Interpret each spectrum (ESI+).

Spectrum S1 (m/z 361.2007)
361.2006 100 C21H29O5+ precursor
315.1942 24
149.0960 20 C10H13O+
205.0865 20 C12H13O3+ loss of C9H16O2
95.0856 18 C7H11+
177.0914 14 C11H13O2+ loss of C10H16O3
107.0856 14 C8H11+
343.1915 14 C21H27O4+ loss of H2O
121.1011 13 C9H13+
93.0699 12 C7H9+
223.0963 10 C12H15O4+ loss of C9H14O
97.0647 9 C6H9O+
301.1795 8 C19H25O3+ loss of C2H4O2
91.0540 7 C7H7+
81.0700 7 C6H9+
123.0800 7 C8H11O+
79.0544 7 C6H7+
125.0959 6 C8H13O+
131.0854 4 C10H11+
139.1113 3 C9H15O+
133.1010 3 C10H13+
121.0649 3 C8H9O+
Annotation: Composition C21H29O5+; not identified further. (p = 1.00). tR 636 s.

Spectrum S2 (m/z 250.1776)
250.1776 100 C13H25NNaO2+ precursor
120.0808 67 C8H10N+ loss of C5H15NaO2
166.0863 30
227.0818 6
208.0599 4
181.0765 3
204.1389 2
226.9550 2
203.9381 2
180.0659 2
222.0759 1
146.0602 1
103.0542 1
Annotation: Tentatively 13-aminotridec-8-enoic acid, NCCCCC=CCCCCCCC(=O)O or a related isomer (C13H25NO2, [M+Na]+). Class: Fatty Acyls. Another ion of the same compound would help confirm this. (p = 0.62). tR 632 s.

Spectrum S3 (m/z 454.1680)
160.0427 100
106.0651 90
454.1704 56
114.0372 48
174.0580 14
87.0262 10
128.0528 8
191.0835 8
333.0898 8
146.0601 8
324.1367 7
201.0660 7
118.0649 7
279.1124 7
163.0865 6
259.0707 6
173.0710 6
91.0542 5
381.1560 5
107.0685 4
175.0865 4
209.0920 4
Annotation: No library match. No formula scored well. Small ions: 118.0649 C8H8N+, 106.0651 C7H8N+, 91.0542 C7H7+. tR 673 s.

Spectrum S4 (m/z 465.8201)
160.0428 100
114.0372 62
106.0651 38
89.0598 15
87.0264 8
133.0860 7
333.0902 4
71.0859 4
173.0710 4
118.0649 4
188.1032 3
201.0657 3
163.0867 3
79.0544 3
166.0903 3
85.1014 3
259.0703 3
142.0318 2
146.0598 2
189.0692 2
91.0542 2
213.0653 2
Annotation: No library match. No formula scored well. Small ions: 133.0860 C6H13O3+, 106.0651 C7H8N+, 89.0598 C4H9O2+. Often a marker: 89.0598 (polyethylene glycol unit); isomers are possible. tR 748 s.

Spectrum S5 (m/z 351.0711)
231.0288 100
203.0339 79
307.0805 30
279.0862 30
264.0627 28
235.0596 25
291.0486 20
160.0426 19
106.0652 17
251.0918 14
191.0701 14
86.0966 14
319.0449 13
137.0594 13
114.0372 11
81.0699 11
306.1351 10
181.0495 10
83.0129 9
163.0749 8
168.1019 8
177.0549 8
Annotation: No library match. No formula scored well. Precursor loses CH4O to 319.0449, CO2 to 307.0805. Small ions: 106.0652 C7H8N+, 86.0966 C5H12N+, 83.0129 C4H3O2+, 81.0699 C6H9+. tR 616 s.

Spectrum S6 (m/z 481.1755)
371.1028 100 C22H15N2O4+ loss of C7H10O
160.0429 44
383.1026 44 C23H15N2O4+ loss of C6H10O
439.1663 32 C27H23N2O4+ loss of C2H2O
114.0373 27
343.1085 23 C21H15N2O3+ loss of C8H10O2
327.1129 23 C21H15N2O2+ loss of C8H10O3
158.0601 22 C10H8NO+
355.1088 19 C22H15N2O3+ loss of C7H10O2
106.0652 18 C7H8N+
421.1538 15 C27H21N2O3+ loss of C2H4O2
370.0950 13 C22H14N2O4+•
123.0419 9
397.1187 8 C24H17N2O4+ loss of C5H8O
130.0651 7 C9H8N+
170.0603 7 C11H8NO+
123.0806 6 C8H11O+
299.1169 3
342.0977 3
121.0626 3
118.0657 3
93.0700 2
Annotation: Best ion formula, uncertain: C29H25N2O5+. (p = 0.57). tR 707 s.
Ranked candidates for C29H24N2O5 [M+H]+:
C=CC(C)(C)c1[nH]c2ccccc2c1C1=C(O)C(=O)C(c2c[nH]c3ccccc23)=C(OC(C)=O)C1=O (in silico) 0.05
CC(=O)OC1=C(c2c(CC=C(C)C)[nH]c3ccccc23)C(=O)C(O)=C(c2c[nH]c3ccccc23)C1=O (in silico) 0.03
C=CC(C)(C)c1[nH]c2ccccc2c1C1=C(OC(C)=O)C(=O)C(c2c[nH]c3ccccc23)=C(O)C1=O (in silico) 0.03
other 0.89

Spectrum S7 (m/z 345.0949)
345.0947 100 C16H18NaO7+ precursor
327.0840 49 C16H16NaO6+ loss of H2O
207.0628 29 C9H12NaO4+ loss of C7H6O3
317.0665 12
241.2350 11
91.0543 8 C7H7+
299.0908 7
95.0855 7 C7H11+
327.2354 7
96.9952 6
273.0754 5 C15H13O5+ loss of CH5NaO2
81.0701 5 C6H9+
181.0494 5 C9H9O4+ loss of C7H9NaO3
161.0212 2 C7H6NaO3+ loss of C9H12O4
301.0693 2 C14H14NaO6+ loss of C2H4O
109.1014 2 C8H13+
149.0209 2 C6H6NaO3+ loss of C10H12O4
229.0491 2 C13H9O4+ loss of C3H9NaO3
103.0541 2
240.2320 2
197.0387 2
123.1166 2
Annotation: Best ion formula, uncertain: C16H18NaO7+. (p = 0.80). tR 623 s.

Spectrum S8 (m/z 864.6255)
89.0598 100 C4H9O2+
133.0860 61 C6H13O3+
177.1122 20 C8H17O4+
87.0441 18 C4H7O2+
131.0704 5 C6H11O3+
447.3465 5 C28H47O4+
107.0702 4 C4H11O3+
679.4088 3
175.0965 3
117.0912 2
864.6217 2 C42H90NO16+ precursor
71.0858 2
221.1387 2
73.0651 2
Annotation: C42H90NO16+; most likely C42H86O16 as [M+NH4]+. No structure assigned. Class: Organooxygen compounds. (p = 0.89). tR 751 s.
Ranked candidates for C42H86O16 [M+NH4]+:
CCCCCCCCCCCCOCCOCCOCCOCCOCCOCCOCCOCCOCCOCCOCCOCCOCCOCCOCCO 0.30
other 0.70

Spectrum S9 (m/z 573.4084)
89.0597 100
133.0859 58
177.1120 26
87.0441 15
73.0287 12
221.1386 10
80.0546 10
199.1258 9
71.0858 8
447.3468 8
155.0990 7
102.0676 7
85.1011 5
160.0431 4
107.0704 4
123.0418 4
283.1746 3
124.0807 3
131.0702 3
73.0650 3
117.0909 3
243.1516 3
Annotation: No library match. No formula scored well. Small ions: 133.0859 C6H13O3+, 89.0597 C4H9O2+, 87.0441 C4H7O2+, 73.0287 C3H5O2+, 71.0858 C5H11+. Often a marker: 133.0859 (polyethylene glycol unit), 89.0597 (polyethylene glycol unit); isomers are possible. tR 742 s.

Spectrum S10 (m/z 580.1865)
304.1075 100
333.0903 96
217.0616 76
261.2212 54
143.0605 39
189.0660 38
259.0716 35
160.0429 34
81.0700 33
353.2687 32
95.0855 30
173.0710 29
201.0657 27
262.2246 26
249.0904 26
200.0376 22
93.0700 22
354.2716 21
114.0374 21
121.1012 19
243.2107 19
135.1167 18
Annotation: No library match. Formula candidates: C28H30N5O7S+, score 0.09. Small ions: 143.0605 C9H7N2+, 135.1167 C10H15+, 121.1012 C9H13+, 95.0855 C7H11+, 93.0700 C7H9+, 81.0700 C6H9+. tR 692 s.

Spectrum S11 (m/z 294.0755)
294.0757 100 C17H12NO4+ precursor
238.0863 56 C15H12NO2+ loss of C2O2
266.0809 13 C16H12NO3+ loss of CO
210.0914 10 C14H12NO+ loss of C3O3
121.0284 8 C7H5O2+ loss of C10H7NO2
182.0965 2
117.0573 2
167.0729 1
170.0598 1
93.0335 1
83.0129 1
192.0806 1
182.0608 1
154.0654 1
202.0867 1
144.0442 1
120.0806 1
155.0732 1
Annotation: C17H12NO4+; most likely C17H11NO4 as [M+H]+. No structure assigned. (p = 0.77). tR 666 s.
Ranked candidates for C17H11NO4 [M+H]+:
3-(1,3-benzoxazol-2-yl)-8-methoxychromen-2-one, COc1cccc2cc(-c3nc4ccccc4o3)c(=O)oc12 0.13
other 0.87

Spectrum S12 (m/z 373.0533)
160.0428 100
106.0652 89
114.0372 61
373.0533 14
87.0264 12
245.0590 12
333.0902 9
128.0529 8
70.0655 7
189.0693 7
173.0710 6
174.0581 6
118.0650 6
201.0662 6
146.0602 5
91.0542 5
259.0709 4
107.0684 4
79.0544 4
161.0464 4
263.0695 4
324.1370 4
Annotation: Best ion formula, uncertain: C16H14NaO9+. Another ion of the same compound would help confirm this. Some main peaks are unassigned, so the spectrum may be mixed. tR 615 s.

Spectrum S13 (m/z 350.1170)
160.0428 100 C6H10NO2S+ loss of C10H10N2O2
106.0652 80 C7H8N+
114.0372 75 C5H8NS+
87.0264 24 C4H7S+
333.0898 12 C16H17N2O4S+ loss of NH3
91.0542 10 C7H7+
118.0651 9 C8H8N+
173.0710 9 C10H9N2O+ loss of C6H11NO3S
146.0601 9 C9H8NO+
201.0658 8 C11H9N2O2+ loss of C5H11NO2S
217.0639 7 C8H13N2O3S+ loss of C8H7NO
70.0654 7 C4H8N+
189.0695 6
191.0822 5 C10H11N2O2+ loss of C6H9NO2S
79.0545 5 C6H7+
128.0529 5 C6H10NS+
161.0457 5
259.0690 4
174.0561 4
107.0685 4
213.0658 4
197.0272 4
Annotation: [M+H]+ of C16H19N3O4S; probably Ampicillin, CC1(C)SC2C(NC(=O)C(N)c3ccccc3)C(=O)N2C1C(=O)O or a near isomer. (p = 0.83). tR 654 s.
Ranked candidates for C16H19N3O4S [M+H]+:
Ampicillin, CC1(C)SC2C(NC(=O)C(N)c3ccccc3)C(=O)N2C1C(=O)O 0.44
other 0.56

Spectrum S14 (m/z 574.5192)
276.2682 100 C19H34N+
280.2630 62 C18H34NO+
95.0855 36 C7H11+
81.0700 33 C6H9+
556.5092 30 C37H66NO2+ loss of H2O
538.4980 27 C37H64NO+ loss of 2 H2O
105.0699 26 C8H9+
259.2417 23 C19H31+
79.0544 20 C6H7+
83.0856 20 C6H11+
133.1011 19 C10H13+
109.1012 18 C8H13+
119.0855 18 C9H11+
376.3213 17 C24H42NO2+ loss of C13H26O
93.0699 17 C7H9+
91.0542 17 C7H7+
147.1169 16 C11H15+
97.1012 16 C7H13+
510.5026 14 C36H64N+ loss of CH2O2 + H2O
108.0807 13 C7H10N+
107.0854 13 C8H11+
96.0807 12 C6H10N+
Annotation: Probably Cer 37:4;O2, C37H67NO3, as [M+H]+. (p = 0.77). tR 714 s.

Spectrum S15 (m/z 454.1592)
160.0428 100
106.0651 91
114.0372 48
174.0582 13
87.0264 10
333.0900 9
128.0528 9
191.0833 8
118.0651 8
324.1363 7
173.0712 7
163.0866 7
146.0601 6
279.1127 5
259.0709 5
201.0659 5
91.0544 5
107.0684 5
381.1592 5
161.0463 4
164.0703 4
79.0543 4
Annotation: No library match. No formula scored well. Small ions: 118.0651 C8H8N+, 106.0651 C7H8N+. tR 678 s.

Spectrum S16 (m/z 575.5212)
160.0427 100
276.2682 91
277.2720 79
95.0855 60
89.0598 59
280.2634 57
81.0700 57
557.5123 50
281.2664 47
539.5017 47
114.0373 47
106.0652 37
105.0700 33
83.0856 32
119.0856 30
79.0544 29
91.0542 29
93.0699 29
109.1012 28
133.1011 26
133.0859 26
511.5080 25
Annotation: Best ion formula, uncertain: C37H68NO3+. What was isolated is the M+1 isotope of that ion. (p = 0.74). tR 743 s.

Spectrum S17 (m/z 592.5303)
276.2682 100 C19H34N+
280.2632 53 C18H34NO+
95.0855 39 C7H11+
538.4966 32 C37H64NO+ loss of 3 H2O
81.0700 29 C6H9+
105.0699 27 C8H9+
556.5104 24 C37H66NO2+ loss of 2 H2O
83.0857 22 C6H11+
119.0856 20 C9H11+
79.0544 19 C6H7+
259.2411 17 C19H31+
160.0430 17
510.5016 16
109.1013 15 C8H13+
108.0810 15 C7H10N+
133.1013 15 C10H13+
93.0699 14 C7H9+
97.1012 14 C7H13+
91.0541 14 C7H7+
147.1168 13 C11H15+
376.3210 13 C24H42NO2+
121.1008 12 C9H13+
Annotation: Best ion formula, uncertain: C37H70NO4+. (p = 0.81). tR 739 s.

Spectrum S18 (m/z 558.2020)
106.0651 100 C7H8N+
209.0921 39 C10H13N2O3+
164.0706 20 C9H10NO2+
192.0655 18 C10H10NO3+
160.0427 14 C6H10NO2S+
333.0901 12
118.0651 10 C8H8N+
201.0658 9
146.0600 8 C9H8NO+
163.0866 8 C9H11N2O+
173.0710 7 C10H9N2O+
191.0818 6 C10H11N2O2+
114.0372 5 C5H8NS+
279.1125 5
259.0707 5
222.0914 5
91.0542 5 C7H7+
87.0263 4 C4H7S+
266.1135 4
324.1352 4
213.0659 4
174.0558 4
Annotation: C26H32N5O7S+; most likely C26H31N5O7S as [M+H]+. No structure assigned. (p = 0.86). tR 646 s.
Ranked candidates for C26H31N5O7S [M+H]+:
CC1(C)SC(C(NC(=O)C(N)c2ccccc2)C(=O)NC(C(=O)NCC(=O)O)c2ccccc2)NC1C(=O)O (in silico) 0.20
other 0.80

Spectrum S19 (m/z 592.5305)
276.2682 100 C19H34N+
280.2632 59 C18H34NO+
95.0856 39 C7H11+
538.4977 32 C37H64NO+ loss of 3 H2O
81.0700 32 C6H9+
160.0428 26
259.2417 24 C19H31+
556.5082 22 C37H66NO2+ loss of 2 H2O
79.0544 21 C6H7+
105.0697 21 C8H9+
83.0857 21 C6H11+
93.0699 19 C7H9+
119.0853 17 C9H11+
97.1012 17 C7H13+
109.1013 17 C8H13+
107.0854 16 C8H11+
133.1013 16 C10H13+
106.0652 16 C7H8N+
91.0542 15 C7H7+
376.3224 15 C24H42NO2+
147.1167 14 C11H15+
108.0806 14 C7H10N+
Annotation: Best ion formula, uncertain: C37H70NO4+. (p = 0.81). tR 710 s.

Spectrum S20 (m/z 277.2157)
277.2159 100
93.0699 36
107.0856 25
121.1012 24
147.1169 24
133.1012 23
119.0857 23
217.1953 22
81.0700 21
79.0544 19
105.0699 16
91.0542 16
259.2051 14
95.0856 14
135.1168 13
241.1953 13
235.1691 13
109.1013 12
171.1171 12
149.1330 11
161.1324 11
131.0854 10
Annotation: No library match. No formula scored well. Precursor loses H2O to 259.2051, 2 H2O to 241.1953, C3H6 to 235.1691, C2H4O2 to 217.1953. Small ions: 161.1324 C12H17+, 149.1330 C11H17+, 147.1169 C11H15+, 135.1168 C10H15+, 133.1012 C10H13+, 131.0854 C10H11+, 121.1012 C9H13+, 119.0857 C9H11+, 109.1013 C8H13+, 107.0856 C8H11+, 105.0699 C8H9+, 95.0856 C7H11+, 93.0699 C7H9+, 91.0542 C7H7+, 81.0700 C6H9+, 79.0544 C6H7+. Often a marker: 91.0542 (benzyl or tropylium); isomers are possible. tR 657 s.

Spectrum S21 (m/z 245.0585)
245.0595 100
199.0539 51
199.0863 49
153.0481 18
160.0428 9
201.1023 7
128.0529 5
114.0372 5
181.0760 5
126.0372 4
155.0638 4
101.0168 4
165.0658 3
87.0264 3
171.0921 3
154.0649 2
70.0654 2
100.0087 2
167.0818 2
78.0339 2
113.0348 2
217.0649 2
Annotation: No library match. No formula scored well. Precursor loses CH2O2 to 199.0539. tR 646 s.

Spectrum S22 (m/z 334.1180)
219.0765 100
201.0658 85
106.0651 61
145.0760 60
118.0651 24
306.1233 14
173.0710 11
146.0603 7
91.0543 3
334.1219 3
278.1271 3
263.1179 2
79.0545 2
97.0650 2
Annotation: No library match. Formula candidates: C19H16N3O3+, score 0.70. Top candidate: [M+H]+ of C19H15N3O3. Assuming C19H16N3O3+: fragment formulas: 306.1233 C18H16N3O2+, 219.0765 C11H11N2O3+, 201.0658 C11H9N2O2+, 173.0710 C10H9N2O+, 146.0603 C9H8NO+, 145.0760 C9H9N2+, 118.0651 C8H8N+, 106.0651 C7H8N+. Precursor loses CO to 306.1233. tR 705 s.

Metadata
Organism: Ampelomyces
Acquired on: Q Exactive
Preparation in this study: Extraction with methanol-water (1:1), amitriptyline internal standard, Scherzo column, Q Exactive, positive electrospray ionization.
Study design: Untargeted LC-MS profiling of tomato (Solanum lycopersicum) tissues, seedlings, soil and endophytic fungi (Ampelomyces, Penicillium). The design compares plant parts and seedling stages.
Time: 1 month
Method: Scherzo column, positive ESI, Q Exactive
Extract: methanol-water (1:1)
Material: fungal Filtrate
Project: Tomato Endophyte Positive Mode
Repository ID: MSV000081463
